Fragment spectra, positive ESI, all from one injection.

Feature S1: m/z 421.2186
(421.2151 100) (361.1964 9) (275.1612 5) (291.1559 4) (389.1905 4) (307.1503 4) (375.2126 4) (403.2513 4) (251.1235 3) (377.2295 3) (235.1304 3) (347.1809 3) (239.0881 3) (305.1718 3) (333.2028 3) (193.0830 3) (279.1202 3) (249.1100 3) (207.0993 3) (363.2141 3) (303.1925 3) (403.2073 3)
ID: Ranked ion formulas (unconfirmed): C21H34NaO7+ (77% of fragment height). Mass differences fit CO2 to 377.2295, CH2O2 to 375.2126, C2H4O2 to 361.1964, C6H10O4 to 275.1612. tR 451 s.

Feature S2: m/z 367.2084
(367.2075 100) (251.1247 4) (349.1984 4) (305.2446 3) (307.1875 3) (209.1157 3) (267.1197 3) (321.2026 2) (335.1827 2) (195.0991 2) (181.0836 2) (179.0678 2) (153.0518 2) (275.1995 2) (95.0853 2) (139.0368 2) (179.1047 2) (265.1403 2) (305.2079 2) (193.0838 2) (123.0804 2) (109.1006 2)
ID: Best ion formula, uncertain: C18H32NaO6+. This scan alone may not settle the call. tR 452 s.
Assigned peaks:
95.0853: C7H11+
109.1006: C8H13+
123.0804: C8H11O+
139.0368: C5H8NaO3+
153.0518: C6H10NaO3+
179.0678: C8H12NaO3+
181.0836: C8H14NaO3+
195.0991: C9H16NaO3+
209.1157: C12H17O3+
251.1247: C12H20NaO4+
265.1403: C13H22NaO4+
267.1197: C12H20NaO5+
275.1995: C18H27O2+ loss of H5NaO4
305.2079: C17H30NaO3+ loss of CH2O3
307.1875: C16H28NaO4+ loss of C2H4O2
321.2026: C17H30NaO4+ loss of CH2O2
367.2075: C18H32NaO6+ precursor

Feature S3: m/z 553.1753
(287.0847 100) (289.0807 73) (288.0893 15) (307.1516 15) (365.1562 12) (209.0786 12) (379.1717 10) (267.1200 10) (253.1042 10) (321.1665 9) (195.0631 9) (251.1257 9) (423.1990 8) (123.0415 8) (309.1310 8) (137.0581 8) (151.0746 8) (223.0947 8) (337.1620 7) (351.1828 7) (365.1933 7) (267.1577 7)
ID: Ranked ion formulas (unconfirmed): C23H29N4O12+ (92% of fragment height). tR 462 s.

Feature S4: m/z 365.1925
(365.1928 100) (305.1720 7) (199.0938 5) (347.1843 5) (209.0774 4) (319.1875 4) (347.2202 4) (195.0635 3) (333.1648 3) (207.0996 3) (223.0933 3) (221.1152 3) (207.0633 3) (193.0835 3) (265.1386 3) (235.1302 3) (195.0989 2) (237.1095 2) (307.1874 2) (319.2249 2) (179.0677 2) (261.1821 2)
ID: Best ion formula, uncertain: C18H30NaO6+. tR 468 s.
Assigned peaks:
179.0677: C8H12NaO3+
193.0835: C9H14NaO3+
195.0635: C10H11O4+
195.0989: C9H16NaO3+
199.0938: C8H16NaO4+
209.0774: C9H14NaO4+
223.0933: C10H16NaO4+
235.1302: C12H20NaO3+
237.1095: C11H18NaO4+
261.1821: C15H26NaO2+
305.1720: C16H26NaO4+ loss of C2H4O2
307.1874: C16H28NaO4+ loss of C2H2O2
319.1875: C17H28NaO4+ loss of CH2O2
333.1648: C17H26NaO5+ loss of CH4O
365.1928: C18H30NaO6+ precursor

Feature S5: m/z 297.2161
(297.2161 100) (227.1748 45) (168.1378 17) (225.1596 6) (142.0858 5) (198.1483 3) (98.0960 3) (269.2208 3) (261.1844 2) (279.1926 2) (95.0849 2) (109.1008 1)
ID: Ion C16H29N2O3+, likely [M+H]+ of C16H28N2O3; structure open. tR 486 s.
Assigned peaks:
95.0849: C7H11+
98.0960: C6H12N+
142.0858: C7H12NO2+
168.1378: C10H18NO+
198.1483: C11H20NO2+ loss of C5H9NO
225.1596: C12H21N2O2+ loss of C4H8O
227.1748: C12H23N2O2+ loss of C4H6O
269.2208: C15H29N2O2+ loss of CO
297.2161: C16H29N2O3+ precursor

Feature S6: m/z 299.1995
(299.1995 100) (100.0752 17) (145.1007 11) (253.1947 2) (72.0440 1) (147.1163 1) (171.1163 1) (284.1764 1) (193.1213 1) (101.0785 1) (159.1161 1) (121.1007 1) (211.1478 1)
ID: The ion is C20H27O2+. tR 490 s.

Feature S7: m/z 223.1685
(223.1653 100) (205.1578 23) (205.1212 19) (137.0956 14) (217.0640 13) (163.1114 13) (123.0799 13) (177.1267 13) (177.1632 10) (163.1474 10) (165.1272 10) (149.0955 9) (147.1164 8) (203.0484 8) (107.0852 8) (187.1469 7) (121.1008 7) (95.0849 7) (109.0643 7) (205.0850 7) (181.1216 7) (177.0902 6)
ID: Mass differences fit H2O to 205.1578, CH2O2 to 177.1632, C2H6O to 177.1267, C2H4O2 to 163.1474. Low-mass fragments fit 165.1272 C11H17O+, 163.1474 C12H19+, 163.1114 C11H15O+, 149.0955 C10H13O+, 147.1164 C11H15+, 137.0956 C9H13O+, 123.0799 C8H11O+, 121.1008 C9H13+, 109.0643 C7H9O+, 107.0852 C8H11+, 95.0849 C7H11+. tR 490 s.

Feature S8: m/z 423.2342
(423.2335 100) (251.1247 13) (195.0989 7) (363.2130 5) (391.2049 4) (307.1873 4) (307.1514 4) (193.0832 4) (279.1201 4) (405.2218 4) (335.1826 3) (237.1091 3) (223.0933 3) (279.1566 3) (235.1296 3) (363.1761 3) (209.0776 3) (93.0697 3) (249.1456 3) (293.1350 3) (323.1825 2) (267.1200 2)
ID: Best ion formula, uncertain: C21H36NaO7+. tR 491 s.
Assigned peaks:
93.0697: C7H9+
193.0832: C9H14NaO3+
195.0989: C9H16NaO3+
209.0776: C9H14NaO4+
223.0933: C10H16NaO4+
235.1296: C12H20NaO3+
237.1091: C11H18NaO4+
249.1456: C13H22NaO3+
251.1247: C12H20NaO4+
267.1200: C12H20NaO5+
293.1350: C14H22NaO5+
307.1873: C16H28NaO4+
323.1825: C16H28NaO5+
335.1826: C17H28NaO5+ loss of C4H8O2
363.1761: C18H28NaO6+ loss of C3H8O
363.2130: C19H32NaO5+ loss of C2H4O2
405.2218: C21H34NaO6+ loss of H2O
423.2335: C21H36NaO7+ precursor

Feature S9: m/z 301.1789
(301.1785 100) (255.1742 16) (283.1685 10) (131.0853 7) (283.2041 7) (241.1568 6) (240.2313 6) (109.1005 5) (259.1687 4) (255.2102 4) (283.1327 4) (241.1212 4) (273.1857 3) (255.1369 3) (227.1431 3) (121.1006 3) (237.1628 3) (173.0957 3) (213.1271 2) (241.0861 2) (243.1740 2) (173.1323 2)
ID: The ion is C19H25O3+. tR 507 s.
Assigned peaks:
109.1005: C8H13+
121.1006: C9H13+
131.0853: C10H11+
173.0957: C12H13O+
173.1323: C13H17+
213.1271: C15H17O+ loss of C4H8O2
237.1628: C18H21+ loss of CH2O2 + H2O
241.1212: C16H17O2+ loss of C3H8O
241.1568: C17H21O+ loss of C2H4O2
243.1740: C17H23O+ loss of C2H2O2
255.1369: C17H19O2+ loss of C2H6O
259.1687: C17H23O2+ loss of C2H2O
283.1685: C19H23O2+ loss of H2O
301.1785: C19H25O3+ precursor

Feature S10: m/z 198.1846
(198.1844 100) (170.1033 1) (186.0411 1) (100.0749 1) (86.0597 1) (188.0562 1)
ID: Ion C12H24NO+, likely [M+H]+ of C12H23NO; structure open. tR 517 s.

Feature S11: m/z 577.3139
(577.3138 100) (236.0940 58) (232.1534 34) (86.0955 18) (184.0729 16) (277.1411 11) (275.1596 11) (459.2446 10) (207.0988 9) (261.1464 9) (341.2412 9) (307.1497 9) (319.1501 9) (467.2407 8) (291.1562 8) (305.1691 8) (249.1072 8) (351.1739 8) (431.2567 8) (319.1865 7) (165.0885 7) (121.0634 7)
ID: Mass differences fit C6H10O4 to 431.2567. Low-mass fragments fit 86.0955 C5H12N+. tR 531 s.

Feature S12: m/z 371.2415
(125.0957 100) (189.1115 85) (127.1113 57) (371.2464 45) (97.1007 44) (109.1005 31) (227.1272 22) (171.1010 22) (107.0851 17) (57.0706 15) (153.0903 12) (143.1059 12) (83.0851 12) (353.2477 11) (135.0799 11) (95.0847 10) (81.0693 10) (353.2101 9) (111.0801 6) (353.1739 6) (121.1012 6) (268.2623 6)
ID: Ion C20H35O6+, likely [M+H]+ of C20H34O6; structure open. tR 536 s.
Assigned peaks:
57.0706: C4H9+
81.0693: C6H9+
83.0851: C6H11+
95.0847: C7H11+
97.1007: C7H13+
107.0851: C8H11+
109.1005: C8H13+
111.0801: C7H11O+
121.1012: C9H13+
125.0957: C8H13O+
127.1113: C8H15O+
135.0799: C9H11O+
143.1059: C8H15O2+
153.0903: C9H13O2+
171.1010: C9H15O3+
189.1115: C9H17O4+
227.1272: C12H19O4+

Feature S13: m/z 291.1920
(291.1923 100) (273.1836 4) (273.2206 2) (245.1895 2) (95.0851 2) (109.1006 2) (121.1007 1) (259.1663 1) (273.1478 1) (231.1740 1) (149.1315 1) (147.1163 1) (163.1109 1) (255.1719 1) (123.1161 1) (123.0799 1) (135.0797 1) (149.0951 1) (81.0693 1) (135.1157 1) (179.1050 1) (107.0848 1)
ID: Mass differences fit CH4O to 259.1663, 2 H2O to 255.1719. Low-mass fragments fit 149.1315 C11H17+, 135.1157 C10H15+, 123.1161 C9H15+, 123.0799 C8H11O+, 121.1007 C9H13+, 109.1006 C8H13+, 107.0848 C8H11+, 95.0851 C7H11+, 81.0693 C6H9+. tR 541 s.

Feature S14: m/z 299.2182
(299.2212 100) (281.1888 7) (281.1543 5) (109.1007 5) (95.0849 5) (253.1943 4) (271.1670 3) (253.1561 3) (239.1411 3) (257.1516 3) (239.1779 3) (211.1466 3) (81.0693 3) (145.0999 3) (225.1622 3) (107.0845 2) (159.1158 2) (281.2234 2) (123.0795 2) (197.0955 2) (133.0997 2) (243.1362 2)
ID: Low-mass fragments fit 95.0849 C7H11+, 81.0693 C6H9+. tR 543 s.

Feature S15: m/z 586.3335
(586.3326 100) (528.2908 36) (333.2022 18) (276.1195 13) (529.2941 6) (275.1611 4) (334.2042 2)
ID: Best ion formula, uncertain: C31H49NNaO8+. tR 544 s.
Assigned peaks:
275.1611: C15H24NaO3+
276.1195: C13H19NNaO4+
333.2022: C18H30NaO4+
528.2908: C28H43NNaO7+ loss of C3H6O
586.3326: C31H49NNaO8+ precursor

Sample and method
Source given for the study: environmental samples
Instrument: LTQ Orbitrap Elite
Material: sea spray aerosol on filter
Title: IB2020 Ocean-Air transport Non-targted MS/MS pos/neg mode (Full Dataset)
